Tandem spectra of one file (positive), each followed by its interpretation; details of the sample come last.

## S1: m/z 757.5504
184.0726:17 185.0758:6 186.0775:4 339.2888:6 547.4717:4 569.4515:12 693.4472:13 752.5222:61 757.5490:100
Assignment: Tentative composition C41H78N2O8P+. RT = 5.6 min

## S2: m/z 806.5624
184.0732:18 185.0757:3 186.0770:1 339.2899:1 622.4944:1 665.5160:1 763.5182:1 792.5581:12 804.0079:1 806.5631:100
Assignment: Tentatively the lipid PC 38:7 (C46H78NO8P, [M+H]+). What was isolated is the M+2 isotope of that ion. (p = 0.69). RT = 5.6 min

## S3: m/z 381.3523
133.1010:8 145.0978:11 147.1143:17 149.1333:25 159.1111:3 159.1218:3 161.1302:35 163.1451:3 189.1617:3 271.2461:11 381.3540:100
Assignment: Small ions: 149.1333 C11H17+, 133.1010 C10H13+. RT = 5.7 min

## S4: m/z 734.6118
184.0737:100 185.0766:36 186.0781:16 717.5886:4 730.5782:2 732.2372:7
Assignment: Ion C41H85NO7P+, likely [M+H]+ of C41H84NO7P; structure open. Likely class: Glycerophospholipids. (p = 0.84). RT = 6.1 min

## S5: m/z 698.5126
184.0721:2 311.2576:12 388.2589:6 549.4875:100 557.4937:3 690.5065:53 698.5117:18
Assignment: Tentative composition C39H73NO7P+. This ion alone may not settle the call. (p = 0.72). RT = 6.2 min

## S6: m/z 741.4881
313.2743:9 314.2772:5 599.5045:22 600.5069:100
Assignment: Tentative composition C42H71NaO7P+. This ion alone may not settle the call. RT = 6.4 min

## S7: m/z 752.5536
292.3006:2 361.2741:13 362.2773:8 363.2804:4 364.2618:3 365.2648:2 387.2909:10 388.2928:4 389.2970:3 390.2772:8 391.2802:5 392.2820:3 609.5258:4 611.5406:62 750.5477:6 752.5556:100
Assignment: No confident match or formula. RT = 6.8 min

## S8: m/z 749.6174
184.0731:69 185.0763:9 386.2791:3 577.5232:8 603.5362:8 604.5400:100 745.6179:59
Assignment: Peaks explained: 604.5400 C35H75NO4P+, 184.0731 C5H15NO4P+. Tentative composition C41H86N2O7P+. (p = 0.80). RT = 6.8 min

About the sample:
Sample origin: Rattus norvegicus
Preparation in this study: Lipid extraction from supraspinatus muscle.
Setting: right shoulder
Time: 30 days after surgery
Material: supraspinatus muscle
Health: rotator cuff tear
Title: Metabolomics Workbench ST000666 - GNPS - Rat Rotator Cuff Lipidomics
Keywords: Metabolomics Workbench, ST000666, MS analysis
